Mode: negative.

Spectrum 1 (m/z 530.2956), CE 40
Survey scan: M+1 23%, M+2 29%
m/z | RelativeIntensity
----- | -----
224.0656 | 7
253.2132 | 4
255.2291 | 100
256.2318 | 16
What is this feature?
Composition C24H50ClNO7P-; not identified further. This scan alone may not settle the call. Some main peaks are unassigned, so the spectrum may be mixed. tR 8.5 min.

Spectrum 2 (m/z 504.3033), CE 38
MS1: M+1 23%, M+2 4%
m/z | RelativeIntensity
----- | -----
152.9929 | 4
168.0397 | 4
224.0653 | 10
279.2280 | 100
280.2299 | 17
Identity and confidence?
Composition C25H47NO7P-; not identified further. This scan alone may not settle the call. tR 8.4 min.

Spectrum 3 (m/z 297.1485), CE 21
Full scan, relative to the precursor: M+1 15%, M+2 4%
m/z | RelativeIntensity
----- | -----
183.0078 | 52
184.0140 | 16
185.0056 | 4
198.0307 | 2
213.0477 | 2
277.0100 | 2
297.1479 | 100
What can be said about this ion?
Ion formula probably C19H21O3-. This scan alone may not settle the call. Confidence 0.89. tR 8.5 min.

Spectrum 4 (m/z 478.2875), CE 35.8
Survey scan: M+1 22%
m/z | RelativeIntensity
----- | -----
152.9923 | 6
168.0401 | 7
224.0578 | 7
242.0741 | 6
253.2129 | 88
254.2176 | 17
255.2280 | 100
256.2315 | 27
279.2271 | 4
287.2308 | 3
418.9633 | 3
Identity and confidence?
Ion formula probably C23H45NO7P-. This scan alone may not settle the call. Some main peaks are unassigned, so the spectrum may be mixed. tR 8.4 min.

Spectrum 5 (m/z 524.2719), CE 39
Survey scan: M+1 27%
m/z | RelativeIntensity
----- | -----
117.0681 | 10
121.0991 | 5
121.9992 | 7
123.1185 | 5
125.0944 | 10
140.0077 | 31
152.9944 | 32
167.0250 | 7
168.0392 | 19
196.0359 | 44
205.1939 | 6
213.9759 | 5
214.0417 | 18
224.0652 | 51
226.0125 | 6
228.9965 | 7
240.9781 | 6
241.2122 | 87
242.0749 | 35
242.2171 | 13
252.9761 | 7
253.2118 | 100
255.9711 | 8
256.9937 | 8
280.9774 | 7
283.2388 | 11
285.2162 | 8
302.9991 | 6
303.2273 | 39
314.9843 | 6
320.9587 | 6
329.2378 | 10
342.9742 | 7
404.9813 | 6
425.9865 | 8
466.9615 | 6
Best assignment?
Unknown. tR 8.5 min.

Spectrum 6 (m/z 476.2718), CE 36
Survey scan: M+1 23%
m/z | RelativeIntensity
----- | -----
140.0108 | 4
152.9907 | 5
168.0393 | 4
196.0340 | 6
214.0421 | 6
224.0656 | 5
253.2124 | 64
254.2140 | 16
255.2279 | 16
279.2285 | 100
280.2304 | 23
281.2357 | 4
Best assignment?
Ion formula probably C23H43NO7P-. This scan alone may not settle the call. tR 8.4 min.

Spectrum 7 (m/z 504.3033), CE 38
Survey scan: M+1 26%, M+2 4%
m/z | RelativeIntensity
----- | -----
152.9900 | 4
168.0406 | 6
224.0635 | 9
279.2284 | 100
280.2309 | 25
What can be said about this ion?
Composition C25H47NO7P-; not identified further. This scan alone may not settle the call. tR 8.5 min.

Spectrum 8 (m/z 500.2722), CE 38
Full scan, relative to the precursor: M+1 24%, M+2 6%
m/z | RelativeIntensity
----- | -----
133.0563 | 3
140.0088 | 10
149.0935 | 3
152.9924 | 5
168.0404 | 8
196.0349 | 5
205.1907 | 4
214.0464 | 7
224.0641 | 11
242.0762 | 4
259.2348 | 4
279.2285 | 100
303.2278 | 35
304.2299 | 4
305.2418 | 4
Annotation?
Tentatively the lipid LPE 18:1 (C23H46NO7P, [M+Na-2H]-). This ion alone may not settle the call. Confidence 0.61. tR 8.5 min.
Annotated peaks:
  152.9924: CH7NaO5P-
  196.0349: C3H12NNaO5P-
  224.0641: C5H16NNaO5P-
  279.2285: C16H32NaO2-
  303.2278: C18H32NaO2-

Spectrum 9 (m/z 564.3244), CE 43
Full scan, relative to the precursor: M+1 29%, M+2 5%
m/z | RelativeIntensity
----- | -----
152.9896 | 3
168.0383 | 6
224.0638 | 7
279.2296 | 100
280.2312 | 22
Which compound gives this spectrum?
Tentatively the lipid LPC 18:2 (C26H50NO7P, [M+HCOO]-). Confidence 0.54. tR 8.5 min.
Annotated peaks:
  279.2296: C18H31O2-

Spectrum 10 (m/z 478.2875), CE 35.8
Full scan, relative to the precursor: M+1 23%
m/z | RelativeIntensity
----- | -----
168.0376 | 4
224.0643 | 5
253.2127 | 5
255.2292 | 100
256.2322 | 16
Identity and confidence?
Ion formula probably C23H45NO7P-. This scan alone may not settle the call. Some main peaks are unassigned, so the spectrum may be mixed. tR 8.6 min.

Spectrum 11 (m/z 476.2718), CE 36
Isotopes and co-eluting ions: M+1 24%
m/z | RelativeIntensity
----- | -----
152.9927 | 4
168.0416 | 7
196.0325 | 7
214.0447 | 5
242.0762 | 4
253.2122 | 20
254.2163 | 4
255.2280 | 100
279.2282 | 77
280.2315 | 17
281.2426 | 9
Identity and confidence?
Composition C23H43NO7P-; not identified further. This scan alone may not settle the call. Some main peaks are unassigned, so the spectrum may be mixed. tR 8.5 min.

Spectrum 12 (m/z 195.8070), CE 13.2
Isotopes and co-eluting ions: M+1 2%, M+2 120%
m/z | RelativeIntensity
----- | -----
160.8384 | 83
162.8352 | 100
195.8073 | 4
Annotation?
Reads as inorganic or metal-containing ion. Confidence 0.80. tR 8.4 min.

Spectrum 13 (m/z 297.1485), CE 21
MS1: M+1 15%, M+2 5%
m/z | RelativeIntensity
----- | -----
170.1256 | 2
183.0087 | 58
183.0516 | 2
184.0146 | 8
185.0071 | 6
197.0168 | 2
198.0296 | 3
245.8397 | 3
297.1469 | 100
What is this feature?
Composition C19H21O3-; not identified further. This scan alone may not settle the call. tR 8.4 min.

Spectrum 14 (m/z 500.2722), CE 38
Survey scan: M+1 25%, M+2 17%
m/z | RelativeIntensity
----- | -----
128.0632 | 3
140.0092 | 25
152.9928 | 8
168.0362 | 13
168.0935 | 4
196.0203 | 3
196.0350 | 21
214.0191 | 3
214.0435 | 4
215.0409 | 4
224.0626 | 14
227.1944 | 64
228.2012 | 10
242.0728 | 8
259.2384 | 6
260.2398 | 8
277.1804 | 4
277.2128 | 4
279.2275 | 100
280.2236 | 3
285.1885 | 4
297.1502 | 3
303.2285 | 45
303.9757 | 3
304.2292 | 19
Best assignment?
Ion formula probably C23H44NNaO7P-. Likely class: Glycerophospholipids. This ion alone may not settle the call. Confidence 0.76. tR 8.4 min.
Annotated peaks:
  152.9928: CH7NaO5P-
  196.0350: C3H12NNaO5P-
  279.2275: C16H32NaO2-
  303.2285: C18H32NaO2-

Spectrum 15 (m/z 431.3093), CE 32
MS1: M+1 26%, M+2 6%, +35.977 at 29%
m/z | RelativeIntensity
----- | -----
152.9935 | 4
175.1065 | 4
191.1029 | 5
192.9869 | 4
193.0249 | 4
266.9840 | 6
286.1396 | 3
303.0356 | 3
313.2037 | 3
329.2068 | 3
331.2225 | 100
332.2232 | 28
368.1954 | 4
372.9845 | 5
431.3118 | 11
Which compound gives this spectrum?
Ranked ion formulas (unconfirmed): C22H43N2O6- (score 0.48, explains 55%). tR 8.4 min.

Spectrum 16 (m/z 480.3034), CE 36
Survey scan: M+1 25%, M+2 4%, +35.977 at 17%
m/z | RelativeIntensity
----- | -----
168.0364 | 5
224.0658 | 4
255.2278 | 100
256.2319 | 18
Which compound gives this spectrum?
Ion formula probably C23H47NO7P-. Some main peaks are unassigned, so the spectrum may be mixed. tR 8.4 min.

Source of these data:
Sample origin: Homo sapiens
Acquired on: Agilent 6550 QTOF
Method: RPLC negative mode
Clinical group: unexplained infertility
Material: follicular fluid
Sample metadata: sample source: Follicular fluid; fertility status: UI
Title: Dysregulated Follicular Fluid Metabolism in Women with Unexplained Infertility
